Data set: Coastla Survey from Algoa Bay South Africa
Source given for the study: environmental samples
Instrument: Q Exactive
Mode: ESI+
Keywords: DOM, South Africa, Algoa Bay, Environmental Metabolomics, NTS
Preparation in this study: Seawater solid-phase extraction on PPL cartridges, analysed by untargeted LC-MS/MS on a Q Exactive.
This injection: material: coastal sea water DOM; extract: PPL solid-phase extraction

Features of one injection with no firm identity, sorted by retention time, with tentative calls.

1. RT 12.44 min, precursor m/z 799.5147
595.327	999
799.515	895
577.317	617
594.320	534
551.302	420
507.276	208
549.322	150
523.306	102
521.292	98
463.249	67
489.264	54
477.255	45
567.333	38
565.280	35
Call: Ion formula probably C51H67N4O4+. (p = 0.60).
Annotated peaks: 799.515 C51H67N4O4+ precursor; 595.327 C36H43N4O4+; 594.320 C36H42N4O4+•; 577.317 C36H41N4O3+; 551.302 C34H39N4O3+; 549.322 C35H41N4O2+; 523.306 C33H39N4O2+; 521.292 C33H37N4O2+; 507.276 C32H35N4O2+; 477.255 C32H33N2O2+; 463.249 C30H31N4O+
Ranked candidates for C51H66N4O4 [M+H]+: CCCC1=C(C)c2cc3[nH]c(c(C)c4nc(c5c6[nH]c(cc1n2)c(CC)c6C(=O)C5)C(CCC(=O)OCC=C(C)CCC=C(C)CCC=C(C)C)C4C)c(C)c3C(C)O (23%); CCC1=C2C=C3N=C(C=C4N=C(C=C5NC(=C6CC(O)=C1C6=N2)C(CCC(=O)OCC=C(C)CCC=C(C)CCC=C(C)C)C5C)C(C)=C4C(C)O)C(C)=C3CC(C)C (9%); not listed (68%)

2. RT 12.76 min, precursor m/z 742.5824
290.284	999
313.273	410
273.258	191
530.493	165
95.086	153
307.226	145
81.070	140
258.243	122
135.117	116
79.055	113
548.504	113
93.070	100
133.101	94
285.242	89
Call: Likely the lipid HexCer 36:2;O3 (C42H79NO9, [M+H]+). (p = 0.81).
Annotated peaks: 548.504 C35H66NO3+ (loss of C7H14O6); 530.493 C35H64NO2+; 313.273 C19H37O3+; 307.226 C19H31O3+; 290.284 C20H36N+; 285.242 C17H33O3+; 273.258 C20H33+; 258.243 C15H32NO2+; 135.117 C10H15+; 133.101 C10H13+; 95.086 C7H11+; 93.070 C7H9+; 81.070 C6H9+; 79.055 C6H7+

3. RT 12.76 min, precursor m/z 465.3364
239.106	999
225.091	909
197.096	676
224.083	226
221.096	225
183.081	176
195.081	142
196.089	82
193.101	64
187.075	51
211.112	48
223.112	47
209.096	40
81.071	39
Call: Ion formula probably C31H45O3+. Likely class: Prenol lipids. (p = 0.89).
Annotated peaks: 239.106 C16H15O2+; 225.091 C15H13O2+; 224.083 C15H12O2+•; 223.112 C16H15O+; 221.096 C16H13O+; 211.112 C15H15O+; 209.096 C15H13O+; 197.096 C14H13O+; 195.081 C14H11O+; 193.101 C15H13+; 187.075 C12H11O2+; 183.081 C13H11O+
Ranked candidates: CC(C)=CCCC(C)CCCC(C)CCCC(C)=CCC12OC1(C)C(=O)c1ccccc1C2=O as [M+H]+ (in silico) (10%); CC(=CC(O)C12OC1(C)C(=O)c1ccccc1C2=O)CCCC(C)CCCC(C)CCCC(C)C as [M+H-H2O]+ (3%); not listed (87%)

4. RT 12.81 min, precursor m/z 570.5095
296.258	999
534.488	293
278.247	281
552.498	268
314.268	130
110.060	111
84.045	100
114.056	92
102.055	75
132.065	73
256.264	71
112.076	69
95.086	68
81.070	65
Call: A weak lead: Cer 34:1;O4, C34H67NO5, [M+H]+. (p = 0.81).
Annotated peaks: 552.498 C34H66NO4+ (loss of H2O); 534.488 C34H64NO3+ (loss of 2 H2O); 296.258 C18H34NO2+; 278.247 C18H32NO+; 256.264 C16H34NO+; 132.065 C5H10NO3+; 114.056 C5H8NO2+; 112.076 C6H10NO+; 110.060 C6H8NO+; 102.055 C4H8NO2+; 95.086 C7H11+; 84.045 C4H6NO+; 81.070 C6H9+

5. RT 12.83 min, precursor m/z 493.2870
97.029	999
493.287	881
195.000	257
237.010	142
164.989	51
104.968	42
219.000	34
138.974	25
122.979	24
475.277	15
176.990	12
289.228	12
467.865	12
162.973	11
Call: Ranked ion formulas (unconfirmed): C21H41N4O9+ 0.09. Fragments with one fitting formula: 97.029 C5H5O2+.

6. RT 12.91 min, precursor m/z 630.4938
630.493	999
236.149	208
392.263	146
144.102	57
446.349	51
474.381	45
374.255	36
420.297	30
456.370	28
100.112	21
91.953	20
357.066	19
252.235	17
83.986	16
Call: Ion formula probably C35H68NO8+.
Annotated peaks: 630.493 C35H68NO8+ precursor; 474.381 C26H52NO6+ (loss of C9H16O2); 446.349 C24H48NO6+ (loss of C11H20O2); 420.297 C21H42NO7+; 374.255 C19H36NO6+; 236.149 C10H22NO5+; 144.102 C7H14NO2+; 100.112 C6H14N+

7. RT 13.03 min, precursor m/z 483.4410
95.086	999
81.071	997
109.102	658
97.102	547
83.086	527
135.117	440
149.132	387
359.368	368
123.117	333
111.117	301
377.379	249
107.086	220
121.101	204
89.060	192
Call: Ion C30H59O4+, likely [M+H]+ of C30H58O4; structure open. Likely class: Glycerolipids. (p = 0.87).
Annotated peaks: 377.379 C26H49O+ (loss of C4H10O3); 149.132 C11H17+; 135.117 C10H15+; 123.117 C9H15+; 121.101 C9H13+; 111.117 C8H15+; 109.102 C8H13+; 107.086 C8H11+; 97.102 C7H13+; 95.086 C7H11+; 83.086 C6H11+; 81.071 C6H9+

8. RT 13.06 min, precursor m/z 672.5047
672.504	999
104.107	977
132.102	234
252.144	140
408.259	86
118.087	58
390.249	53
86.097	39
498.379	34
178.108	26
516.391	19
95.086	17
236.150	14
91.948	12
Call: Ranked ion formulas (unconfirmed): C37H70NO9+ 0.76. Assuming C37H70NO9+: main product ions: 408.259 C19H38NO8+, 390.249 C19H36NO7+, 252.144 C10H22NO6+.
